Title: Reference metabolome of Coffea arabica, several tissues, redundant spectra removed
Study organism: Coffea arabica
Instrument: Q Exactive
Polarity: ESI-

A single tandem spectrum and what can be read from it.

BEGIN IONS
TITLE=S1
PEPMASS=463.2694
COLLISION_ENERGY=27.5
57.034 2 C3H5O-
59.014 1
61.988 2
85.029 10 C4H5O2-
123.081 2 C8H11O-
129.019 1
191.020 5 C6H7O7-
325.217 4 C22H29O2-
341.248 10
357.279 1
375.290 2 C24H39O3-
385.238 14
386.243 1
401.269 34 C25H37O4-
402.273 3
419.280 7 C25H39O5-
445.259 4 C26H37O6-
463.270 100 C26H39O7- (precursor)
END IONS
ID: Ion formula probably C26H39O7-. Confidence 0.59.
